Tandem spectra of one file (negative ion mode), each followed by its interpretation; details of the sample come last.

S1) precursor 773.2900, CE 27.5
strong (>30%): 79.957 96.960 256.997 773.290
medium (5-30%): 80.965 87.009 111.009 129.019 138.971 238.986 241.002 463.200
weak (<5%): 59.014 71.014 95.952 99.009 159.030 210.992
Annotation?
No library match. No confident formula. Fragments with one fitting formula: 111.009 C5H3O3-, 99.009 C4H3O3-, 87.009 C3H3O3-.

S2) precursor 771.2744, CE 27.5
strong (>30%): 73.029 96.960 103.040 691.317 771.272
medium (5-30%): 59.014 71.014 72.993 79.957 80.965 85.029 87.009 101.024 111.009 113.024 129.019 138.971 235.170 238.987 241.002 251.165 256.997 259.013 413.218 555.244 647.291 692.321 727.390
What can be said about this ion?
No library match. No confident formula. Neutral losses: SO3 to 691.317. Fragments with one fitting formula: 113.024 C5H5O3-, 111.009 C5H3O3-, 103.040 C4H7O3-, 101.024 C4H5O3-, 87.009 C3H3O3-, 85.029 C4H5O2-, 73.029 C3H5O2-, 72.993 C2HO3-, 71.014 C3H3O2-, 59.014 C2H3O2-.

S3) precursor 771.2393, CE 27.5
strong (>30%): 59.014 [C2H3O2-] 85.030 [C4H5O2-] 96.960 [HO4S-] 647.291 [C30H47O15-] 771.239 [C31H47O20S- precursor]
medium (5-30%): 71.014 [C3H3O2-] 73.029 [C3H5O2-] 79.957 80.965 [HO3S-] 83.014 [C4H3O2-] 87.009 [C3H3O3-] 97.029 [C5H5O2-] 99.009 [C4H3O3-] 101.024 [C4H5O3-] 103.040 [C4H7O3-] 111.009 [C5H3O3-] 113.024 [C5H5O3-] 129.019 [C5H5O4-] 134.037 [C8H6O2-•] 138.971 [C2H3O5S-] 191.056 [C7H11O6-] 193.050 [C10H9O4-] 235.170 [C15H23O2-] 299.008 [C8H11O10S-] 413.218 [C21H33O8-] 648.294 691.316 727.245
What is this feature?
C31H47O20S-; most likely C31H48O20S as [M-H]-. No structure assigned. (p = 0.73).

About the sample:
Source given for the study: Bassia scoparia
Instrument: Q Exactive
Dataset: Reference metabolome of Bassia scoparia, several tissues, redundant spectra removed
